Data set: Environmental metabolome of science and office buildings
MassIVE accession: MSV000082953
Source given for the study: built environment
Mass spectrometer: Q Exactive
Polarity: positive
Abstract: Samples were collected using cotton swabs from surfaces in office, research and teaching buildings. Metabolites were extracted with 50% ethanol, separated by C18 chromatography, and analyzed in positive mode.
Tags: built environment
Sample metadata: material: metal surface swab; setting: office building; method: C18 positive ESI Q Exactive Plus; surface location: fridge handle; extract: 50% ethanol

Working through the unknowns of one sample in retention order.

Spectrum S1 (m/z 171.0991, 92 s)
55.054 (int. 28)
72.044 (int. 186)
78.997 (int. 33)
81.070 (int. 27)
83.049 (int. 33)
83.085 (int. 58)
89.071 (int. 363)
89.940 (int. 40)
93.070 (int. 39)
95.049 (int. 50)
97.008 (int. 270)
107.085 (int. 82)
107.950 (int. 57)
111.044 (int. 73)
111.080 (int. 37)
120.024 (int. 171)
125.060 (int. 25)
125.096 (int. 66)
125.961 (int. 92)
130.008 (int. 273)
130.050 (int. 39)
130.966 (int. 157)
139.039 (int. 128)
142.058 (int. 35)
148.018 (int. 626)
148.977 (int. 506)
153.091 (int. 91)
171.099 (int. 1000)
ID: Fragments with one fitting formula: 111.044 C6H7O2+, 95.049 C6H7O+. No formula scored well. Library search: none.

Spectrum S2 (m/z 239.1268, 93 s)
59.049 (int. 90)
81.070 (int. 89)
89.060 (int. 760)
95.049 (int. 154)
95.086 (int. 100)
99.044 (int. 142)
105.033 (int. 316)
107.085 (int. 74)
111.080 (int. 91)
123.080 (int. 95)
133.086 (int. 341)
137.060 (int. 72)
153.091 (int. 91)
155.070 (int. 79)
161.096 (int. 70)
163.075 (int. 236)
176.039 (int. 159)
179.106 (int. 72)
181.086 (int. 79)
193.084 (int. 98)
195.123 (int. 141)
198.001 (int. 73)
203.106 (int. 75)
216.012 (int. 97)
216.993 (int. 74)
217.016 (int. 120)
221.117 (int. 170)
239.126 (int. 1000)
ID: Losses from the precursor: H2O to 221.117, C2H6O to 193.084. Formula candidates: C13H19O4+ (78% of fragment height). If right, neutral C13H18O4, [M+H]+. Under C13H19O4+: fragment formulas: 221.117 C13H17O3+, 203.106 C13H15O2+, 181.086 C10H13O3+, 179.106 C11H15O2+, 163.075 C10H11O2+, 161.096 C11H13O+, 155.070 C8H11O3+, 153.091 C9H13O2+, 137.060 C8H9O2+, 133.086 C6H13O3+, 123.080 C8H11O+, 111.080 C7H11O+, 107.085 C8H11+, 105.033 C7H5O+, 99.044 C5H7O2+, 95.086 C7H11+, 95.049 C6H7O+, 89.060 C4H9O2+, 81.070 C6H9+, 59.049 C3H7O+. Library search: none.

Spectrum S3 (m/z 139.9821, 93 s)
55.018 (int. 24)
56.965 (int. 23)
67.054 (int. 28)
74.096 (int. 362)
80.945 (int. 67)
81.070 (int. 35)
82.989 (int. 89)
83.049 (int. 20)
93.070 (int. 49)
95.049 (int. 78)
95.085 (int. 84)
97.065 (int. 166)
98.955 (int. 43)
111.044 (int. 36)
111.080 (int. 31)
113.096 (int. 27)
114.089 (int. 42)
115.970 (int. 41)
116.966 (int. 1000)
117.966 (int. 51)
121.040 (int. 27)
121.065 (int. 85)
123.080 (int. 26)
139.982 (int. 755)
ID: No formula scored well. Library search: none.

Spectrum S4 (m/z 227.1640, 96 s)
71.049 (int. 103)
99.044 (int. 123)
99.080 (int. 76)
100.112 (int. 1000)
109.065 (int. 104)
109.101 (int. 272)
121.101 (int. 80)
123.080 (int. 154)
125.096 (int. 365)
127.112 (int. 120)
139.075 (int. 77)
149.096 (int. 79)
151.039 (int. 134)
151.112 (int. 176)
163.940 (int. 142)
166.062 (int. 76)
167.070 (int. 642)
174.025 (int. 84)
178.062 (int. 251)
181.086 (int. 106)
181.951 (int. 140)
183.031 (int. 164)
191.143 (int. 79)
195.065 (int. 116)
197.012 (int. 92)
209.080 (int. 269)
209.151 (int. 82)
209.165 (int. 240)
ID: Likely formula C13H22O3 ([M+H]+, ion C13H23O3+). Some main peaks are unassigned, so the spectrum may be mixed.

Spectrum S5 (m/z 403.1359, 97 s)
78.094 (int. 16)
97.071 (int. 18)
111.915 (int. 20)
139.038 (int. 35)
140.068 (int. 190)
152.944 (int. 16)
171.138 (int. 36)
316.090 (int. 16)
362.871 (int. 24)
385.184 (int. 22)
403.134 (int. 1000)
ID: Tentative composition C19H24NaO8+. This scan alone may not settle the call.

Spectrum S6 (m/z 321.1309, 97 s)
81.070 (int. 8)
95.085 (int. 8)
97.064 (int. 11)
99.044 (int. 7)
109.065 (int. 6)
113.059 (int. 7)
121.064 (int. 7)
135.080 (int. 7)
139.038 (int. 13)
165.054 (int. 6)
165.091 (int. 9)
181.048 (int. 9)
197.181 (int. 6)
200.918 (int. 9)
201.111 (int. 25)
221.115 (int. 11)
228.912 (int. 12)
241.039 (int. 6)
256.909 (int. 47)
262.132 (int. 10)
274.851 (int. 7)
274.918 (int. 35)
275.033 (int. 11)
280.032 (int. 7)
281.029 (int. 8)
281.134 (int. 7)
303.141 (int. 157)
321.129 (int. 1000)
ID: Tentative composition C12H26KO7+. This ion alone may not settle the call.

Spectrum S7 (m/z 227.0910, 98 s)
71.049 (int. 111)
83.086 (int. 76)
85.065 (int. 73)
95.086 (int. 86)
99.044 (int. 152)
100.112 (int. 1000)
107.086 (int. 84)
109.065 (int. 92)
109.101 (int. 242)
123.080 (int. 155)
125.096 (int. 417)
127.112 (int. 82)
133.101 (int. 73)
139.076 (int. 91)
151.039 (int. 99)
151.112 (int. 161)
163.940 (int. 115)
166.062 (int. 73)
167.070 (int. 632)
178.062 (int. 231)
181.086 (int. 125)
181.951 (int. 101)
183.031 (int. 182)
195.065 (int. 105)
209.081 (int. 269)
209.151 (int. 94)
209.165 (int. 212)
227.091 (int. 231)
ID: Likely formula C11H14O5 ([M+H]+, ion C11H15O5+).
Assigned peaks: m/z 71.049 C4H7O+ (C7H8O4 lost) | m/z 83.086 C6H11+ (C5H4O5 lost) | m/z 85.065 C5H9O+ (C6H6O4 lost) | m/z 95.086 C7H11+ (C4H4O5 lost) | m/z 99.044 C5H7O2+ (C6H8O3 lost) | m/z 107.086 C8H11+ (C3H4O5 lost) | m/z 109.065 C7H9O+ (C4H6O4 lost) | m/z 109.101 C8H13+ (C3H2O5 lost) | m/z 123.080 C8H11O+ (C3H4O4 lost) | m/z 125.096 C8H13O+ (C3H2O4 lost) | m/z 127.112 C8H15O+ (C3O4 lost) | m/z 139.076 C8H11O2+ (C3H4O3 lost) | m/z 151.039 C8H7O3+ (C3H8O2 lost) | m/z 167.070 C9H11O3+ (C2H4O2 lost) | m/z 178.062 C10H10O3+• | m/z 181.086 C10H13O3+ (CH2O2 lost) | m/z 195.065 C10H11O4+ (CH4O lost) | m/z 209.081 C11H13O4+ (H2O lost) | m/z 227.091 precursor

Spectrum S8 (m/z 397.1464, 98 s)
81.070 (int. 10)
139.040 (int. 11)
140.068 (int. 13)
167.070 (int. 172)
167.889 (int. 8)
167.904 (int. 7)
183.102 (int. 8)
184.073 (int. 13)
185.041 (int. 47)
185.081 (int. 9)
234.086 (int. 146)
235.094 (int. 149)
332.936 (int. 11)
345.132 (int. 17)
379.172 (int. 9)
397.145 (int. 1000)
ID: [M+Na]+ of C17H26O9; a weak lead is Dihydrosyringin, COc1cc(CCCO)cc(OC)c1OC1OC(CO)C(O)C(O)C1O or something close to it.
Chance of each structure for C17H26O9 [M+Na]+: Dihydrosyringin, COc1cc(CCCO)cc(OC)c1OC1OC(CO)C(O)C(O)C1O: 0.41 | something else: 0.59
Assigned peaks: m/z 81.070 C6H9+ | m/z 139.040 C7H7O3+ | m/z 167.070 C9H11O3+ | m/z 183.102 C10H15O3+ | m/z 185.041 C6H10NaO5+ | m/z 185.081 C9H13O4+ | m/z 234.086 C11H15NaO4+• | m/z 235.094 C11H16NaO4+ (C6H10O5 lost) | m/z 397.145 precursor

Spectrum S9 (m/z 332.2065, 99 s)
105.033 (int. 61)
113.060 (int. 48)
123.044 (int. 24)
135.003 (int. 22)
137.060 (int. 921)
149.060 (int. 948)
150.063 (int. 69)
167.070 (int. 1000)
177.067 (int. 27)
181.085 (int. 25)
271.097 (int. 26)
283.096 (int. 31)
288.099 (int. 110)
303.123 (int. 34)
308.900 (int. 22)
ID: Likely formula C16H26O6 ([M+NH4]+, ion C16H30NO6+). This scan alone may not settle the call.
Assigned peaks: m/z 105.033 C7H5O+ | m/z 113.060 C6H9O2+ | m/z 137.060 C8H9O2+ (C8H21NO4 lost) | m/z 149.060 C9H9O2+ (C7H21NO4 lost) | m/z 167.070 C9H11O3+ (C7H19NO3 lost)

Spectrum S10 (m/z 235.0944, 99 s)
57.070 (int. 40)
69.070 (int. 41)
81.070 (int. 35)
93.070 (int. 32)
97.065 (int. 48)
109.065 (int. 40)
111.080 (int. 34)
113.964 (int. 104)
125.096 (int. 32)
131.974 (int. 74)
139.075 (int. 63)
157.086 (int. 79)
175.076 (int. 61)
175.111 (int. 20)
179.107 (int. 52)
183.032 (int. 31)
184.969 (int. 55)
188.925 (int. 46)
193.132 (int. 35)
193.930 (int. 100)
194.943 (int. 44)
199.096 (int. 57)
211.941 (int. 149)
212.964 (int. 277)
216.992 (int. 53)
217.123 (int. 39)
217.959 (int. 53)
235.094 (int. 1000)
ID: Tentative composition C11H16NaO4+.

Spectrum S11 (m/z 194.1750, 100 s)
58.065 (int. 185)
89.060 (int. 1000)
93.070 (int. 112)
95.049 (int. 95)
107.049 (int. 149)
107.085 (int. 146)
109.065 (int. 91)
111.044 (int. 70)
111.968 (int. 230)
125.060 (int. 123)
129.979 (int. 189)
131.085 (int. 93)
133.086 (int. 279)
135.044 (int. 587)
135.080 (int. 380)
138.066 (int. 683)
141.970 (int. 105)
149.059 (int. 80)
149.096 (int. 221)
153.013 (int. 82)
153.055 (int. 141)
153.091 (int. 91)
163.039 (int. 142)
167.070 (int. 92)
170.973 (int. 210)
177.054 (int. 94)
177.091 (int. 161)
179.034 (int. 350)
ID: No formula scored well. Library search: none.

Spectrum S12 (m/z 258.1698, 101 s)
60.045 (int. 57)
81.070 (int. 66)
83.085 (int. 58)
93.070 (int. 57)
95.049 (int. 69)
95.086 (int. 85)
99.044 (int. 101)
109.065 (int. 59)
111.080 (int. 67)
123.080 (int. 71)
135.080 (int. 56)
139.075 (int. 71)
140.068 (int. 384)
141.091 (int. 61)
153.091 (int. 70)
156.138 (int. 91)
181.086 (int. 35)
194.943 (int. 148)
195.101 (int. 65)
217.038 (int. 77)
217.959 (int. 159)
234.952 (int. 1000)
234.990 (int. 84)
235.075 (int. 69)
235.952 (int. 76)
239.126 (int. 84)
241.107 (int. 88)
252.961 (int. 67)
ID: Tentative composition C13H24NO4+. Some main peaks are unassigned, so the spectrum may be mixed.

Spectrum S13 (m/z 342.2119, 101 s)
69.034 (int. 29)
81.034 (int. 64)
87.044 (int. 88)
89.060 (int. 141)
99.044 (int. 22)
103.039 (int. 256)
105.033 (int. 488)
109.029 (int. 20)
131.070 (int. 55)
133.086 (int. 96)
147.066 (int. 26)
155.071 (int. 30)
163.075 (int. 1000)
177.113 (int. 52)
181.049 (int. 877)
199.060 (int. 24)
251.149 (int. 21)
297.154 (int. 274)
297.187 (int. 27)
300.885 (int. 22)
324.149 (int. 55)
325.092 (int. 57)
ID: Likely formula C14H28O8 ([M+NH4]+, ion C14H32NO8+). This scan alone may not settle the call.
Chance of each structure for C14H28O8 [M+NH4]+: CCOC(=O)COCCOCCOCCOCCOCCO: 0.10 | something else: 0.90
Assigned peaks: m/z 81.034 C5H5O+ | m/z 87.044 C4H7O2+ | m/z 89.060 C4H9O2+ | m/z 103.039 C4H7O3+ | m/z 105.033 C7H5O+ | m/z 131.070 C6H11O3+ | m/z 133.086 C6H13O3+ | m/z 163.075 C10H11O2+ (C4H21NO6 lost) | m/z 177.113 C8H17O4+ (C6H15NO4 lost) | m/z 181.049 C9H9O4+ (C5H23NO4 lost) | m/z 297.154 C12H25O8+ (C2H7N lost)

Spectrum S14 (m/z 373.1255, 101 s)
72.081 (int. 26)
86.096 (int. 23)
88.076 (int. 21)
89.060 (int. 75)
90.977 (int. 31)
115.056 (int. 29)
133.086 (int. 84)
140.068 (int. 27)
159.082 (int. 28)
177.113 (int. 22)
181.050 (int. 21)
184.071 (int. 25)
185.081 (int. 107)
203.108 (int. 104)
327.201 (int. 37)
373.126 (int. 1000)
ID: Fragments with one fitting formula: 133.086 C6H13O3+, 89.060 C4H9O2+, 88.076 C4H10NO+, 86.096 C5H12N+, 72.081 C4H10N+. Commonly read as 133.086 (polyethylene glycol unit), 89.060 (polyethylene glycol unit), though other structures fit. No formula scored well. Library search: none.

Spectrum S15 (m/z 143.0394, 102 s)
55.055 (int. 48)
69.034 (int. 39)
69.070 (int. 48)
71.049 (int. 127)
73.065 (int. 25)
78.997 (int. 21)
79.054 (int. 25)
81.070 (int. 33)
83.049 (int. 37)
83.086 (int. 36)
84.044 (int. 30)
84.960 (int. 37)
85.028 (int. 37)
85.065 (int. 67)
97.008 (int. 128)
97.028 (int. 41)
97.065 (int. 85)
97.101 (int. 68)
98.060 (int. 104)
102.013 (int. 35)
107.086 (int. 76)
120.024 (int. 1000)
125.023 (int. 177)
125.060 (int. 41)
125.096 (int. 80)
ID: Fragments with one fitting formula: 98.060 C5H8NO+, 97.065 C6H9O+, 71.049 C4H7O+. No formula scored well. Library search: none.
